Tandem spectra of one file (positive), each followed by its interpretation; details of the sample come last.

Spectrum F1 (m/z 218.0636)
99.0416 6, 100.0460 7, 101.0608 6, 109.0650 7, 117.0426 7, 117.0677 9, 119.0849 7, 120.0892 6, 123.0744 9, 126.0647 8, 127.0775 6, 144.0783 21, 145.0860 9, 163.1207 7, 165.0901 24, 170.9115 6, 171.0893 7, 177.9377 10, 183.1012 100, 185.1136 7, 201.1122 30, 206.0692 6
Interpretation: By mass alone: 119.0849 C9H11+. tR 1.5 min.

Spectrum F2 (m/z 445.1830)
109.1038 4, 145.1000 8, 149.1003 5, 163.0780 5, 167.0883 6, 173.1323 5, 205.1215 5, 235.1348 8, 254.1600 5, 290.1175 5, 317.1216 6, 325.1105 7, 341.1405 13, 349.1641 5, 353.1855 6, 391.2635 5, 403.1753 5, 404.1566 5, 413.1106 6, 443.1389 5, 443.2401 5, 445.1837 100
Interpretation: Ion formula probably C22H30NaO8+. Another ion of the same compound would help confirm this. tR 3.0 min.

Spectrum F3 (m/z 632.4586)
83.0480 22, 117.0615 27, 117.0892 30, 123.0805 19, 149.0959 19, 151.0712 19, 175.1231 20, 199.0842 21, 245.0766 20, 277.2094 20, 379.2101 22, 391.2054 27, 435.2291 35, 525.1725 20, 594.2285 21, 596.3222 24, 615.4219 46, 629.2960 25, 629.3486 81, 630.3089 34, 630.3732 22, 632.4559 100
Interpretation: By mass alone: 149.0959 C10H13O+, 123.0805 C8H11O+. tR 4.3 min.

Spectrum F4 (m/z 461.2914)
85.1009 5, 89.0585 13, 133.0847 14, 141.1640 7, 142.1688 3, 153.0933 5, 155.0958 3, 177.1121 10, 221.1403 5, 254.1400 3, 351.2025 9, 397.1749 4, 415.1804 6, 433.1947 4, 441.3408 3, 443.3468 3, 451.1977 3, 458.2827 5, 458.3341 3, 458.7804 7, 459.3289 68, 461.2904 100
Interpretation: By mass alone: 141.1640 C10H21+, 85.1009 C6H13+. tR 6.0 min.

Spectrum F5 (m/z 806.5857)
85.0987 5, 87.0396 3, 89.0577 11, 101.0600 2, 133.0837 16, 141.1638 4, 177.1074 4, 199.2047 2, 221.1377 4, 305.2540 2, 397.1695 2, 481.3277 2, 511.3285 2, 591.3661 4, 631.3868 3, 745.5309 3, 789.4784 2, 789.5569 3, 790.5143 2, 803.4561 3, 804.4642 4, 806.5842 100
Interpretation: Losses from the precursor: NH3 to 789.5569. By mass alone: 141.1638 C10H21+, 101.0600 C5H9O2+. tR 6.0 min.

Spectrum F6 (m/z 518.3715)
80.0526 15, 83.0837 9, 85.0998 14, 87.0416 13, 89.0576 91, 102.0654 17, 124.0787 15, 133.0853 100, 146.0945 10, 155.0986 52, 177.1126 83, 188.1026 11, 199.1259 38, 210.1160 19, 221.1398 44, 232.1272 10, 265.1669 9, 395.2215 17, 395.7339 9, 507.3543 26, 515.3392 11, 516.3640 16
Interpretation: By mass alone: 102.0654 C3H8N3O+. tR 7.5 min.

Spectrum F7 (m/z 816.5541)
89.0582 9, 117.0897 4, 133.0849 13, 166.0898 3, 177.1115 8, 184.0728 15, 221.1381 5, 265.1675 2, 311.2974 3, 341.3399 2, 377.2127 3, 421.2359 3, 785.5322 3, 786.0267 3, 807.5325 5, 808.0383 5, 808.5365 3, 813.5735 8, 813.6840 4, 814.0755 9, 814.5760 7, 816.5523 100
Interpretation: Ion formula probably C47H79NO8P+. tR 7.8 min.

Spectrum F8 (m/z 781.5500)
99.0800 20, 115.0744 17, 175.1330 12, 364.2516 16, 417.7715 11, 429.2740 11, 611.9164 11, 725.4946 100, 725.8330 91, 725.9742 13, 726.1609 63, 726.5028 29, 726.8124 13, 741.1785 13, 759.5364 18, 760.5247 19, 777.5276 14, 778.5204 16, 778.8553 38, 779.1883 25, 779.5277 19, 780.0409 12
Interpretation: Tentatively the lipid PE 38:6 (C43H74NO8P, [M+NH4]+). Much of the strong signal is not assigned to this ion. tR 10.3 min.

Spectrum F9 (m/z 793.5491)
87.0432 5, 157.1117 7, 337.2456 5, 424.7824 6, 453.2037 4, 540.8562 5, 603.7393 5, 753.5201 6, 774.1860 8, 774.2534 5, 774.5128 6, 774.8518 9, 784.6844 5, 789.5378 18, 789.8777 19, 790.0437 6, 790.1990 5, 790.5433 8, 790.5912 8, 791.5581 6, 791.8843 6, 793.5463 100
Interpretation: Ion formula probably C44H78N2O8P+. Another ion of the same compound would help confirm this. tR 10.5 min.
